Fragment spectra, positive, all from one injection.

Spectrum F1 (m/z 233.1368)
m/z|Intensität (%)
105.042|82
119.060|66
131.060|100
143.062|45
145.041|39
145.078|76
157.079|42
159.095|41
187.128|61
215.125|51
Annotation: Mass differences fit H2O to 215.125. Retention time: 4.1 min.

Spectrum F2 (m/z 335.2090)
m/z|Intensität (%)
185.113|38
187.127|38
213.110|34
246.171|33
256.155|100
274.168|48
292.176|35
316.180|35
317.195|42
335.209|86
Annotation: No confident match or formula. Retention time: 4.2 min.

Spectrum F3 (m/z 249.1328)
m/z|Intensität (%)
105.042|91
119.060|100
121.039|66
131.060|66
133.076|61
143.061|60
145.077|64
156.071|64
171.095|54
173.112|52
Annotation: By mass alone: 119.060 C7H7N2+. Retention time: 4.1 min.

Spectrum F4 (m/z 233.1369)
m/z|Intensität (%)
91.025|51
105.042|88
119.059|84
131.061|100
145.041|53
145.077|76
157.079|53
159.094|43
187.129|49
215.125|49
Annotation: Mass differences fit H2O to 215.125. Retention time: 4.1 min.

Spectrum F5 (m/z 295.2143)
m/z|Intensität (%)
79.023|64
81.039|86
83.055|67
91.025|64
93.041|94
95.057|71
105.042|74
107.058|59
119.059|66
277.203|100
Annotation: Mass differences fit H2O to 277.203. Retention time: 4.2 min.

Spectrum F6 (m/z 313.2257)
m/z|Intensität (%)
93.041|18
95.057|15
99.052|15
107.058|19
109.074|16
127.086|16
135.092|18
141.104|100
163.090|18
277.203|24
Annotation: Mass differences fit 2 H2O to 277.203. Retention time: 4.1 min.

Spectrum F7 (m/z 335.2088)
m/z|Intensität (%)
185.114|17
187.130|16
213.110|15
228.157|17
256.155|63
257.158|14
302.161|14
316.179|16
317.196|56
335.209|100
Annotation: Mass differences fit H2O to 317.196. Retention time: 4.1 min.

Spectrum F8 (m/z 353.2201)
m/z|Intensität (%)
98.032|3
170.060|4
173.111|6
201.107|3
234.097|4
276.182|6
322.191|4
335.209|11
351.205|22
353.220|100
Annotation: Best ion formula, uncertain: C20H30N2NaO2+. A better scan would help confirm this. Retention time: 4.1 min.

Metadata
Study organism: Several mushrooms species
Instrument: impact HD
Sample: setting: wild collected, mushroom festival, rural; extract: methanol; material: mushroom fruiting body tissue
Study: Mount Pisgah Mushrooms 2019 Samples
